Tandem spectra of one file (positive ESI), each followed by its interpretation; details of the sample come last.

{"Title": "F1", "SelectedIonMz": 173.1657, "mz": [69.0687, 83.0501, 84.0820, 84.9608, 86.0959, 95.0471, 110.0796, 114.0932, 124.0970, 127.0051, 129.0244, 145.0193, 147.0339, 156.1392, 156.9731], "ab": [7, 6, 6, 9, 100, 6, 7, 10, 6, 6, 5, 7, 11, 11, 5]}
Ion C9H21N2O+, likely [M+H]+ of C9H20N2O; structure open. Estimated probability 0.83. Elutes at 27 s.
Assigned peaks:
  m/z 156.1392 C9H18NO+
  m/z 114.0932 C6H12NO+
  m/z 86.0959 C5H12N+
  m/z 84.0820 C5H10N+
  m/z 83.0501 C5H7O+
  m/z 69.0687 C5H9+

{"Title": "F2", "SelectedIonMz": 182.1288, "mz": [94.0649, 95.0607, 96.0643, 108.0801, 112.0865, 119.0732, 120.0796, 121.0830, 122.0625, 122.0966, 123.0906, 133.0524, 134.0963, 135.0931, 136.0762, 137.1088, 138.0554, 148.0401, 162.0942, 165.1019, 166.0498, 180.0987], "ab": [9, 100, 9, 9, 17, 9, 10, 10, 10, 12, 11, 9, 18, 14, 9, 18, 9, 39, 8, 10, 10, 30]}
Ion C9H16N3O+, likely [M+H]+ of C9H15N3O; structure open. Estimated probability 0.78. Elutes at 28 s.
Possible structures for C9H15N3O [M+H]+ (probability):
  histamine-C4:0, CCCC(=O)NCCc1ncc[nH]1, p=22%
  not listed, p=78%
Assigned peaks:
  m/z 165.1019 C9H13N2O+
  m/z 137.1088 C8H13N2+
  m/z 136.0762 C8H10NO+
  m/z 135.0931 C8H11N2+
  m/z 123.0906 C7H11N2+
  m/z 122.0966 C8H12N+
  m/z 120.0796 C8H10N+
  m/z 112.0865 C5H10N3+
  m/z 108.0801 C7H10N+
  m/z 95.0607 C5H7N2+
  m/z 94.0649 C6H8N+

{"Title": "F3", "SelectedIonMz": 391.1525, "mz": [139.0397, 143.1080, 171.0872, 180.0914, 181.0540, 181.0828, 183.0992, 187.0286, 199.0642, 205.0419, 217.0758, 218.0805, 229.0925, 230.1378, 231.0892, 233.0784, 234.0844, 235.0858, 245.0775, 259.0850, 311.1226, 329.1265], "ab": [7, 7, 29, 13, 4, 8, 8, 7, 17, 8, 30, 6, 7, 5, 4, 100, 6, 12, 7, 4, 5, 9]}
Formula: undetermined. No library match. Elutes at 64 s.

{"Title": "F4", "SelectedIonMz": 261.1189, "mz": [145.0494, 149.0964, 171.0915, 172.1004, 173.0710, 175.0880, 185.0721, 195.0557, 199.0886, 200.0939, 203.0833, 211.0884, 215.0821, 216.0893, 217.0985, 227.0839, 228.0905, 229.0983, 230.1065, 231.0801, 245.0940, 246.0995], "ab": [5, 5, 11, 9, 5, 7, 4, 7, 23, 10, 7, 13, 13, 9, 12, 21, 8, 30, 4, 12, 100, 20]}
Best ion formula, uncertain: C12H18N2NaO3+. Another ion of the same compound would help confirm this. Much of the strong signal is not assigned to this ion. Elutes at 172 s.

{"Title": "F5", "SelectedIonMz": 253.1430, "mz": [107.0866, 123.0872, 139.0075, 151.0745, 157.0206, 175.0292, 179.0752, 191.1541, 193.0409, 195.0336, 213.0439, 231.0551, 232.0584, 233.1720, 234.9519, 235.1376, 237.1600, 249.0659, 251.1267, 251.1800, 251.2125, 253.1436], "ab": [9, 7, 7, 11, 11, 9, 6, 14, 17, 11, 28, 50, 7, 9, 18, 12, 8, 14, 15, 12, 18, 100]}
Losses from the precursor: C6H10O4 to 107.0866. Low-mass fragments fit 107.0866 C8H11+. Formula: undetermined. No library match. Elutes at 180 s.

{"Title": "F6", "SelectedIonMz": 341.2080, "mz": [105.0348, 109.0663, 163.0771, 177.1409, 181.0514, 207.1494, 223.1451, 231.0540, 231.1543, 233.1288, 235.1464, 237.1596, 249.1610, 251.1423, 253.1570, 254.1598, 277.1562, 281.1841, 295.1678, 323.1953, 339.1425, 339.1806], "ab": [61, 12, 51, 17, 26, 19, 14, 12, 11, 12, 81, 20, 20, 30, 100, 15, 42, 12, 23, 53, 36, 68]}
Losses from the precursor: H2O to 323.1953, C2H6O to 295.1678, C2H4O2 to 281.1841. Formula: undetermined. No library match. Elutes at 180 s.

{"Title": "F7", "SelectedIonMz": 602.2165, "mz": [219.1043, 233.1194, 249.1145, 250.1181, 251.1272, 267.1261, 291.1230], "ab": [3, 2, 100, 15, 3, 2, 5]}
Formula candidates: C37H32NO7+ (score 0.08, explains 100%). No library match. Elutes at 188 s.

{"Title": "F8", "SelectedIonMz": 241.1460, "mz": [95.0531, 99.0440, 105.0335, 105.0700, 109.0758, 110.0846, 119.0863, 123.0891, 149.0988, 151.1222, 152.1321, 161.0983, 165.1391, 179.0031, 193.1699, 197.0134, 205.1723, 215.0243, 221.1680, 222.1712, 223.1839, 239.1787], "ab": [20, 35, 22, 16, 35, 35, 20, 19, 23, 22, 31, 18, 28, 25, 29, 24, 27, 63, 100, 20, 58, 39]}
Best ion formula, uncertain: C13H21O4+. The call may need more than this one scan. Much of the strong signal is not assigned to this ion. Elutes at 190 s.

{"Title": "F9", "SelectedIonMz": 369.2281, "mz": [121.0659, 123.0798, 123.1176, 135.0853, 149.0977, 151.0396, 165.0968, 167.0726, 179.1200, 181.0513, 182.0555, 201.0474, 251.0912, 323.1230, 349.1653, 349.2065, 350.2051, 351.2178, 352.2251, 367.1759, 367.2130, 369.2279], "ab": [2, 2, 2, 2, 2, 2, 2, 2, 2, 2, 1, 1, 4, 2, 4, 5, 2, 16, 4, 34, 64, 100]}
Best ion formula, uncertain: C18H34NaO6+. Elutes at 194 s.

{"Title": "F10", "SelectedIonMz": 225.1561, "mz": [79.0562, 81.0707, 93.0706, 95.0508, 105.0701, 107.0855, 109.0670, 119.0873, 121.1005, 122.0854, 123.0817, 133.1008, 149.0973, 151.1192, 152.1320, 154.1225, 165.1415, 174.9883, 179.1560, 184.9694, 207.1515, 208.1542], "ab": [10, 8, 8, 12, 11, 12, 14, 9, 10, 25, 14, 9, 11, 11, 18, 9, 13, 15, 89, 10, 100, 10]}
Formula: undetermined. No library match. Elutes at 195 s.

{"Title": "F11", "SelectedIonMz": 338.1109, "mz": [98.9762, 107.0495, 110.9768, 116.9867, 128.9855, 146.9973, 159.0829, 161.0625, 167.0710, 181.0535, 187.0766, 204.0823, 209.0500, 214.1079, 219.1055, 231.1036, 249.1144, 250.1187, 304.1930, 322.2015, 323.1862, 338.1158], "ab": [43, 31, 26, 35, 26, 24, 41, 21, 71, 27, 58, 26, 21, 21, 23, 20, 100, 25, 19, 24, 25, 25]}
Formula candidates: C13H24NO5S2+ (score 0.24, explains 87%). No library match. Elutes at 195 s.

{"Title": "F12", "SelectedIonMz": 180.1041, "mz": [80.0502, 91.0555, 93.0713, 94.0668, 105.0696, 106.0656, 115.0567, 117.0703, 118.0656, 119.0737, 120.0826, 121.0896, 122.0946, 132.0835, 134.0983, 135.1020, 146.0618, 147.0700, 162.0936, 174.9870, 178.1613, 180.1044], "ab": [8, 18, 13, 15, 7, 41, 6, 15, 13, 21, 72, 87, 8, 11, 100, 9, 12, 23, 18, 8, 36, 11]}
Ion C10H14NO2+, likely [M+H]+ of C10H13NO2; structure open. Estimated probability 0.90. Elutes at 220 s.
Assigned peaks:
  m/z 180.1044 C10H14NO2+ (precursor)
  m/z 162.0936 C10H12NO+
  m/z 146.0618 C9H8NO+
  m/z 134.0983 C9H12N+
  m/z 120.0826 C8H10N+
  m/z 118.0656 C8H8N+
  m/z 117.0703 C9H9+
  m/z 106.0656 C7H8N+
  m/z 105.0696 C8H9+
  m/z 94.0668 C6H8N+
  m/z 93.0713 C7H9+
  m/z 91.0555 C7H7+
  m/z 80.0502 C5H6N+

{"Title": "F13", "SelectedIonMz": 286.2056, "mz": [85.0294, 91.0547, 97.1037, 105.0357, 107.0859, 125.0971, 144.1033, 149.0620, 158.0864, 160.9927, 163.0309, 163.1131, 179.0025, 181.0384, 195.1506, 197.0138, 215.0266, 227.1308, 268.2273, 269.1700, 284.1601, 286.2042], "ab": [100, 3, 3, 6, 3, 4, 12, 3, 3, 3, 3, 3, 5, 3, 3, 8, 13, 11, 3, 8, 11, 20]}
Losses from the precursor: C3H9N to 227.1308. Low-mass fragments fit 85.0294 C4H5O2+. Formula: undetermined. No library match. Elutes at 221 s.

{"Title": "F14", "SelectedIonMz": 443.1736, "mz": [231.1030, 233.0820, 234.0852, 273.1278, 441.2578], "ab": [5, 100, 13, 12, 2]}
Formula candidates: C22H27N4O4S+ (score 0.09, explains 94%). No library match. Elutes at 225 s.

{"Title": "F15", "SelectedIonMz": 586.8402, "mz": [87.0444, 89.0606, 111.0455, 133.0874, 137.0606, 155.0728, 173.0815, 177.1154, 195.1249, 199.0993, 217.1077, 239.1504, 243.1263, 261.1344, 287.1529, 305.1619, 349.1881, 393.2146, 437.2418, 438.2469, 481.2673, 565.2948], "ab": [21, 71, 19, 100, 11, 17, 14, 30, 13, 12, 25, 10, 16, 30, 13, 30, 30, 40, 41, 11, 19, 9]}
Low-mass fragments fit 89.0606 C4H9O2+, 87.0444 C4H7O2+. Commonly read as 89.0606 (polyethylene glycol unit), though other structures fit. Formula: undetermined. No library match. Elutes at 225 s.

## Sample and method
Organism: Homo sapiens
Acquired on: impact
Run details: material: feces; method: C18 reverse phase, positive ESI, Bruker Maxis Impact; extract: methanol-water (1:1); clinical group: type 1 diabetes
Dataset: SEED Grants - - Fecal
Tags: GNPS, SEED Grants, Metabolomics, Fecal
